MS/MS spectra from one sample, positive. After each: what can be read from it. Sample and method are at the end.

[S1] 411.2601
70.065 100 C4H8N+
72.081 28 C4H10N+
116.071 19 C5H10NO2+
171.149 5 C9H19N2O+
213.123 50 C10H17N2O3+
Interpretation: [M+H]+ of C20H34N4O5; a weak lead is CC(C)C(N)C(=O)NC(C(=O)N1CCCC1C(=O)N1CCCC1C(=O)O)C(C)C or something close to it. Likely class: Polypeptides. Estimated probability 0.57. It comes off at 5.4 min. Energy setting: 50.
Possible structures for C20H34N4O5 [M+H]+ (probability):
  CC(C)C(N)C(=O)NC(C(=O)N1CCCC1C(=O)N1CCCC1C(=O)O)C(C)C (57%)
  something else (43%)

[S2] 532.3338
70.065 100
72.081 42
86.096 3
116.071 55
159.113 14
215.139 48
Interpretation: By mass alone: 116.071 C5H10NO2+, 72.081 C4H10N+, 70.065 C4H8N+. Possible markers: 70.065 (proline immonium). No formula scored well. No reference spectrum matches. It comes off at 5.4 min. Energy setting: 50.

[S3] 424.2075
70.065 19 C4H8N+
86.096 100 C5H12N+
132.102 19 C6H14NO2+
172.949 15
378.175 14
Interpretation: Tentative composition C20H30N3O7+. This scan alone may not settle the call. Estimated probability 0.81. It comes off at 5.4 min. Energy setting: 50.

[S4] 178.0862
88.963 1
95.060 1
124.076 1 C7H10NO+
132.044 5 C8H6NO+
132.080 1 C9H10N+
134.096 3 C9H12N+
150.055 1 C8H8NO2+
150.091 1 C9H12NO+
168.065 2
178.086 100 precursor
Interpretation: Composition C10H12NO2+; not identified further. This scan alone may not settle the call. Estimated probability 0.97. It comes off at 5.4 min. Energy setting: 50.

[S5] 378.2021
70.065 100 C4H8N+
72.081 5 C4H10N+
91.054 4
116.070 5 C5H10NO2+
119.049 4
136.076 33 C8H10NO+
233.129 13 C13H17N2O2+
Interpretation: [M+H]+ of C19H27N3O5; a weak lead is Pro-Tyr-Val, CC(C)C(NC(=O)C(Cc1ccc(O)cc1)NC(=O)C1CCCN1)C(=O)O or something close to it. Estimated probability 0.52. It comes off at 5.4 min. Energy setting: 50.
Possible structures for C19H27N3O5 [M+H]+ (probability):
  Pro-Tyr-Val, CC(C)C(NC(=O)C(Cc1ccc(O)cc1)NC(=O)C1CCCN1)C(=O)O (20%)
  Val-Tyr-Pro, CC(C)C(N)C(=O)NC(Cc1ccc(O)cc1)C(=O)N1CCCC1C(=O)O (7%)
  Tyr-Val-Pro, CC(C)C(NC(=O)C(N)Cc1ccc(O)cc1)C(=O)N1CCCC1C(=O)O (6%)
  something else (67%)

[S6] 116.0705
70.065 100 C4H8N+ pyrrolinium (proline/pyrrolidine immonium)
116.071 21 precursor
Interpretation: Likely Proline, O=C(O)C1CCCN1 (C5H9NO2, [M+H]+). Likely class: Carboxylic acids and derivatives. This scan alone may not settle the call. Estimated probability 0.86. It comes off at 5.4 min. Energy setting: 50.
Possible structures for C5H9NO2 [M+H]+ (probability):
  Proline, O=C(O)C1CCCN1 (86%)
  something else (14%)

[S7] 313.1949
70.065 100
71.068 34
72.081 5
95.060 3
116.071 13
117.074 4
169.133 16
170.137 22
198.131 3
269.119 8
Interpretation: [M+H]+ of C15H25N3O4; a weak lead is Pro-Val-Pro, CC(C)C(NC(=O)C1CCCN1)C(=O)N1CCCC1C(=O)O or something close to it. Likely class: Carboxylic acids and derivatives. What was isolated is the M+1 isotope of that ion. Estimated probability 0.59. It comes off at 5.4 min. Energy setting: 50.

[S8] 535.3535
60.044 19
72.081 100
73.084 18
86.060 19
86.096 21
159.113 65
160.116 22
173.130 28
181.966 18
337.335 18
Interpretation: By mass alone: 159.113 C7H15N2O2+, 86.096 C5H12N+, 86.060 C4H8NO+, 72.081 C4H10N+, 60.044 C2H6NO+. Possible markers: 86.096 (leucine or isoleucine immonium). Formula candidates: C33H47N2O4+ (score 0.09, explains 54%). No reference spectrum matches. It comes off at 5.4 min. Energy setting: 50.

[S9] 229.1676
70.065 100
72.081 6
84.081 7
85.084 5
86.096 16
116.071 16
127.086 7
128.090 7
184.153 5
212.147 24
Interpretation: By mass alone: 127.086 C6H11N2O+, 116.071 C5H10NO2+, 86.096 C5H12N+, 84.081 C5H10N+, 72.081 C4H10N+, 70.065 C4H8N+. Possible markers: 86.096 (leucine or isoleucine immonium), 70.065 (proline immonium). No formula scored well. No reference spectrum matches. The spectrum may be mixed. It comes off at 5.4 min. Energy setting: 50.

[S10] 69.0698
41.039 100 C3H5+
42.034 4
69.070 18 precursor
Interpretation: Composition C5H9+; not identified further. Estimated probability 0.92. It comes off at 5.4 min. Energy setting: 50.
Possible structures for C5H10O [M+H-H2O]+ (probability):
  2-methyl-3-buten-2-ol, C=CC(C)(C)O (16%)
  1-methylcyclobutan-1-ol, CC1(O)CCC1 (3%)
  something else (81%)

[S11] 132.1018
44.049 8 C2H6N+
69.070 13 C5H9+
86.096 100 C5H12N+
132.102 4 precursor
Interpretation: [M+H]+ of C6H13NO2; probably Leucine, CC(C)CC(N)C(=O)O or a near isomer. Likely class: Carboxylic acids and derivatives. Estimated probability 0.79. It comes off at 5.4 min. Energy setting: 50.
Possible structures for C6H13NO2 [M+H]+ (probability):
  Leucine, CC(C)CC(N)C(=O)O (41%)
  something else (59%)

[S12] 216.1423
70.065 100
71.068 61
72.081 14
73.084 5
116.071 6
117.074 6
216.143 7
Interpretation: [M+H]+ of C10H18N2O3; probably H-Pro-Val-OH, CC(C)C(NC(=O)C1CCCN1)C(=O)O or a near isomer. Likely class: Carboxylic acids and derivatives. What was isolated is the M+1 isotope of that ion. Estimated probability 0.73. It comes off at 5.4 min. Energy setting: 50.

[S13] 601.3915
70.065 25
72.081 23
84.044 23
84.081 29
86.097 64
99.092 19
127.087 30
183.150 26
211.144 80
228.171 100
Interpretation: By mass alone: 127.087 C6H11N2O+, 86.097 C5H12N+, 84.081 C5H10N+, 84.044 C4H6NO+, 72.081 C4H10N+, 70.065 C4H8N+. Possible markers: 86.097 (leucine or isoleucine immonium), 84.081 (lysine or pipecolate immonium), 84.044 (glutamate or glutamine fragment). Formula candidates: C28H53N6O8+ (score 0.47, explains 71%). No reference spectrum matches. It comes off at 5.4 min. Energy setting: 50.

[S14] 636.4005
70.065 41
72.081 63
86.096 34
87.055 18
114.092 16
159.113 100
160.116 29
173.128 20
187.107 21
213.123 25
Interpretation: By mass alone: 173.128 C8H17N2O2+, 159.113 C7H15N2O2+, 114.092 C6H12NO+, 87.055 C3H7N2O+, 86.096 C5H12N+, 72.081 C4H10N+, 70.065 C4H8N+. Possible markers: 86.096 (leucine or isoleucine immonium), 70.065 (proline immonium). Formula candidates: C37H54N3O6+ (score 0.41, explains 68%). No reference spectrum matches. It comes off at 5.4 min. Energy setting: 50.

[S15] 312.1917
70.065 100 C4H8N+
72.081 5 C4H10N+
116.071 12 C5H10NO2+
169.133 27 C9H17N2O+
197.129 4
268.116 9
Interpretation: [M+H]+ of C15H25N3O4; a weak lead is Pro-Val-Pro, CC(C)C(NC(=O)C1CCCN1)C(=O)N1CCCC1C(=O)O or something close to it. Likely class: Carboxylic acids and derivatives. Estimated probability 0.64. It comes off at 5.4 min. Energy setting: 50.
Possible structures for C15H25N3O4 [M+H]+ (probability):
  Pro-Val-Pro, CC(C)C(NC(=O)C1CCCN1)C(=O)N1CCCC1C(=O)O (64%)
  Val-pro-pro, CC(C)C(N)C(=O)N1CCCC1C(=O)N1CCCC1C(=O)O (6%)
  something else (30%)

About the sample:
Source: Escherichia coli
Instrument: Thermo Orbitrap Exploris 240
Time: 2 h
Strain: clinical isolate
Dose: 4x MIC
Material: culture supernatant
Dataset: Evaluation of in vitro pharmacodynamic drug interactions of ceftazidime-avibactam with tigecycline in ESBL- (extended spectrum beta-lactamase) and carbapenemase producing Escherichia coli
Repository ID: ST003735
